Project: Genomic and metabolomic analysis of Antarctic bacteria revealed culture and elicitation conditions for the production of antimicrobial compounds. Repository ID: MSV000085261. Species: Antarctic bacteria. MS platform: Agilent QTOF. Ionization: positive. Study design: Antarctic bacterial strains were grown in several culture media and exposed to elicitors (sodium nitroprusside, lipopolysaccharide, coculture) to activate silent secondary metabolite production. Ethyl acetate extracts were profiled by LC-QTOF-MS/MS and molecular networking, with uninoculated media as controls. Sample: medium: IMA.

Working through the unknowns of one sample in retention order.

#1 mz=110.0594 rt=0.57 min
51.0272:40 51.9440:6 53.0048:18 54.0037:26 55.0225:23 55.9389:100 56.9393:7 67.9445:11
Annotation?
Best ion formula, uncertain: C6H8NO+. Much of the strong signal is not assigned to this ion.

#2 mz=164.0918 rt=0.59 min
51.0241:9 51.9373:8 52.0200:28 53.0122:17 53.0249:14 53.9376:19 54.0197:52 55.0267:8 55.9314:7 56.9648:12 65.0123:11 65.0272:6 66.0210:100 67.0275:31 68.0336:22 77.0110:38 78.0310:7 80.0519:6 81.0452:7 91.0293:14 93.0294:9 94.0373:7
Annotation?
[M+H]+ of C7H9N5; best candidate, uncertain: 6-dimethylaminopurine, CN(C)c1ncnc2nc[nH]c12.
Peaks:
  51.0241 C4H3+ (loss of C3H7N5)
  53.0122 C2HN2+ (loss of C5H9N3)
  65.0123 C3HN2+ (loss of C4H9N3)
  67.0275 C3H3N2+ (loss of C4H7N3)
  81.0452 C4H5N2+ (loss of C3H5N3)
  91.0293 C5H3N2+ (loss of C2H7N3)
Chance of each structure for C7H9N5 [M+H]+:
  6-dimethylaminopurine, CN(C)c1ncnc2nc[nH]c12 70%
  N,N-dimethylpurin-4-amine, CN(C)C12N=CN=CC1=NC=N2 4%
  something else 26%

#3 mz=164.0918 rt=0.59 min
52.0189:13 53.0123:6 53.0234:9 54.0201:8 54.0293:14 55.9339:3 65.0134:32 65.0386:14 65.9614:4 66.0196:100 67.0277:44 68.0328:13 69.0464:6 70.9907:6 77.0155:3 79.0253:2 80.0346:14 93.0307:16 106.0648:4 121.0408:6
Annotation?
[M+H]+ of C7H9N5, probably 6-dimethylaminopurine, CN(C)c1ncnc2nc[nH]c12.
Peaks:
  52.0189 C3H2N+ (loss of C4H8N4)
  53.0123 C2HN2+ (loss of C5H9N3)
  65.0134 C3HN2+ (loss of C4H9N3)
  67.0277 C3H3N2+ (loss of C4H7N3)
Chance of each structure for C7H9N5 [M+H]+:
  6-dimethylaminopurine, CN(C)c1ncnc2nc[nH]c12 86%
  something else 14%

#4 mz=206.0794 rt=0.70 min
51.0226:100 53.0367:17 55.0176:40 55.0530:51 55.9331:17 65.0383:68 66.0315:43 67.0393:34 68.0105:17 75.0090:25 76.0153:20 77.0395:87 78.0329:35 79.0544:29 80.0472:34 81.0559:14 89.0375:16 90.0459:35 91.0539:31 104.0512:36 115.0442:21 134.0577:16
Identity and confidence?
Likely formula C11H11NO3 ([M+H]+, ion C11H12NO3+). This scan alone may not settle the call.
Peaks:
  51.0226 C4H3+ (loss of C7H9NO3)
  55.0176 C3H3O+ (loss of C8H9NO2)
  55.0530 C4H7+ (loss of C7H5NO3)
  65.0383 C5H5+ (loss of C6H7NO3)
  75.0090 C2H3O3+ (loss of C9H9N)
  77.0395 C6H5+ (loss of C5H7NO3)
  78.0329 C5H4N+ (loss of C6H8O3)
  79.0544 C6H7+ (loss of C5H5NO3)
  89.0375 C7H5+ (loss of C4H7NO3)
  91.0539 C7H7+ (loss of C4H5NO3)

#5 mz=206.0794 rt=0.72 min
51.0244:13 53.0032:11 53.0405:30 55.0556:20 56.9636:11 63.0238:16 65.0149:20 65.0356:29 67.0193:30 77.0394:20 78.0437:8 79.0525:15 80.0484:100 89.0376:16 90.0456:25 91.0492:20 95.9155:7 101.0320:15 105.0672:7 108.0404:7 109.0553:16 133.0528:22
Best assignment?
Likely formula C11H11NO3 ([M+H]+, ion C11H12NO3+). This scan alone may not settle the call.
Peaks:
  51.0244 C4H3+ (loss of C7H9NO3)
  53.0032 C3HO+ (loss of C8H11NO2)
  55.0556 C4H7+ (loss of C7H5NO3)
  63.0238 C5H3+ (loss of C6H9NO3)
  77.0394 C6H5+ (loss of C5H7NO3)
  79.0525 C6H7+ (loss of C5H5NO3)
  80.0484 C5H6N+ (loss of C6H6O3)
  89.0376 C7H5+ (loss of C4H7NO3)

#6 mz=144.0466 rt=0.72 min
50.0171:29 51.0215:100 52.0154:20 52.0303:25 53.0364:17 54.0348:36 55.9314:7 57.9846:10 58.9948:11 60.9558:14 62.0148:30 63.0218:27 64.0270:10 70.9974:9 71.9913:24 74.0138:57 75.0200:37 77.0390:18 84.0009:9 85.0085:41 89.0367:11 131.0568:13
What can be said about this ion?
Best ion formula, uncertain: C6H10NOS+.
Peaks:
  51.0215 C4H3+ (loss of C2H7NOS)
  54.0348 C3H4N+ (loss of C3H6OS)
  58.9948 C2H3S+ (loss of C4H7NO)
  63.0218 C5H3+ (loss of CH7NOS)
  71.9913 C2H2NS+ (loss of C4H8O)
  77.0390 C6H5+ (loss of H5NOS)

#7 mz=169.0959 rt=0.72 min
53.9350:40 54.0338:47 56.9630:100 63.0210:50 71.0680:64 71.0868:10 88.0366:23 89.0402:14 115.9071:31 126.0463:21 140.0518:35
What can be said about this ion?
Best ion formula, uncertain: C8H13N2O2+. This scan alone may not settle the call. Much of the strong signal is not assigned to this ion.

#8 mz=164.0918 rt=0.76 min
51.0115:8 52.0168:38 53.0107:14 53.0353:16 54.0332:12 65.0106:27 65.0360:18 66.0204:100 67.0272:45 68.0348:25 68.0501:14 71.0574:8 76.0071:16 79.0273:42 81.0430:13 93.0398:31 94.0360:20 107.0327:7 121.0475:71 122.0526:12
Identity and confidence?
[M+H]+ of C7H9N5; best candidate, uncertain: 6-dimethylaminopurine, CN(C)c1ncnc2nc[nH]c12. This scan alone may not settle the call.
Peaks:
  52.0168 C3H2N+ (loss of C4H8N4)
  54.0332 C3H4N+ (loss of C4H6N4)
  67.0272 C3H3N2+ (loss of C4H7N3)
  68.0501 C4H6N+ (loss of C3H4N4)
  79.0273 C4H3N2+ (loss of C3H7N3)
  81.0430 C4H5N2+ (loss of C3H5N3)
Chance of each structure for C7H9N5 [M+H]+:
  6-dimethylaminopurine, CN(C)c1ncnc2nc[nH]c12 67%
  N,N-dimethylpurin-9-amine, CN(C)n1cnc2cncnc21 4%
  something else 29%

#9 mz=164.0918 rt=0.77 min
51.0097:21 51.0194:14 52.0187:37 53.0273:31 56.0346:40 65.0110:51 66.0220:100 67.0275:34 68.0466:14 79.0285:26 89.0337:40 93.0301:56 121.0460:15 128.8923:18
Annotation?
Tentatively 6-dimethylaminopurine, CN(C)c1ncnc2nc[nH]c12 or a related isomer (C7H9N5, [M+H]+).
Peaks:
  52.0187 C3H2N+ (loss of C4H8N4)
  79.0285 C4H3N2+ (loss of C3H7N3)
Chance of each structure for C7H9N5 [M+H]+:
  6-dimethylaminopurine, CN(C)c1ncnc2nc[nH]c12 47%
  something else 53%

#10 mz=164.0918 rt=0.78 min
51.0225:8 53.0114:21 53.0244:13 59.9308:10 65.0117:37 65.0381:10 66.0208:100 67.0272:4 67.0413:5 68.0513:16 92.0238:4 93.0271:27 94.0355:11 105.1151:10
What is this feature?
[M+H]+ of C7H9N5; best candidate, uncertain: 6-dimethylaminopurine, CN(C)c1ncnc2nc[nH]c12.
Peaks:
  51.0225 C4H3+ (loss of C3H7N5)
  65.0117 C3HN2+ (loss of C4H9N3)
Chance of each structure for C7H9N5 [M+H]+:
  6-dimethylaminopurine, CN(C)c1ncnc2nc[nH]c12 54%
  something else 46%

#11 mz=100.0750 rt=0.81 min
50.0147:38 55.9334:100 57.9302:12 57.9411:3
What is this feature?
Best ion formula, uncertain: C5H10NO+. Much of the strong signal is not assigned to this ion.

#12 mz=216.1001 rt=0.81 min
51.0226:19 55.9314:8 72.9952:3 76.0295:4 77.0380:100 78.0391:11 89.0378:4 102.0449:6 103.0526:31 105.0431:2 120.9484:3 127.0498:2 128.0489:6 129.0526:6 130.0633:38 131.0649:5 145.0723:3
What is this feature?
Likely formula C13H13NO2 ([M+H]+, ion C13H14NO2+).
Peaks:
  51.0226 C4H3+ (loss of C9H11NO2)
  77.0380 C6H5+ (loss of C7H9NO2)
  89.0378 C7H5+ (loss of C6H9NO2)
  103.0526 C8H7+ (loss of C5H7NO2)
  128.0489 C9H6N+ (loss of C4H8O2)
  130.0633 C9H8N+ (loss of C4H6O2)
Chance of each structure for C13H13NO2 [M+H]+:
  prop-2-enyl 2-(1H-indol-3-yl)acetate, C=CCOC(=O)Cc1c[nH]c2ccccc12 10%
  something else 90%

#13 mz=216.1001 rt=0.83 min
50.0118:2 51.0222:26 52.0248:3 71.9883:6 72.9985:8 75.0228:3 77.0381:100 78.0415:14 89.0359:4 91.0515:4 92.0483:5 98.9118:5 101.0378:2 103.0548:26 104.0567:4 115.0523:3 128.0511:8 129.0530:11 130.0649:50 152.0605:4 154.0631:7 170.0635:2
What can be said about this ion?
Likely formula C13H13NO2 ([M+H]+, ion C13H14NO2+).
Peaks:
  51.0222 C4H3+ (loss of C9H11NO2)
  77.0381 C6H5+ (loss of C7H9NO2)
  92.0483 C6H6N+ (loss of C7H8O2)
  103.0548 C8H7+ (loss of C5H7NO2)
  130.0649 C9H8N+ (loss of C4H6O2)
  154.0631 C11H8N+ (loss of C2H6O2)
Chance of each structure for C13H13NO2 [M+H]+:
  prop-2-enyl 2-(1H-indol-3-yl)acetate, C=CCOC(=O)Cc1c[nH]c2ccccc12 10%
  something else 90%

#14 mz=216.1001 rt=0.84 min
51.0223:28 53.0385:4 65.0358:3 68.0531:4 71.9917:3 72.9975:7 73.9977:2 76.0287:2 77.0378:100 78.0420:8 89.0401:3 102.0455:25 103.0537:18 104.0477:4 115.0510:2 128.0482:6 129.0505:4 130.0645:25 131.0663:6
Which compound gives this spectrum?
Likely formula C13H13NO2 ([M+H]+, ion C13H14NO2+).
Peaks:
  51.0223 C4H3+ (loss of C9H11NO2)
  53.0385 C4H5+ (loss of C9H9NO2)
  77.0378 C6H5+ (loss of C7H9NO2)
  103.0537 C8H7+ (loss of C5H7NO2)
  128.0482 C9H6N+ (loss of C4H8O2)
  130.0645 C9H8N+ (loss of C4H6O2)
Chance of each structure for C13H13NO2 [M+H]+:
  prop-2-enyl 2-(1H-indol-3-yl)acetate, C=CCOC(=O)Cc1c[nH]c2ccccc12 10%
  something else 90%

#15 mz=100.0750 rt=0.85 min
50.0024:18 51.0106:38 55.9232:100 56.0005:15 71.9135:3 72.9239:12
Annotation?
Composition C5H10NO+; not identified further. This scan alone may not settle the call. Much of the strong signal is not assigned to this ion.
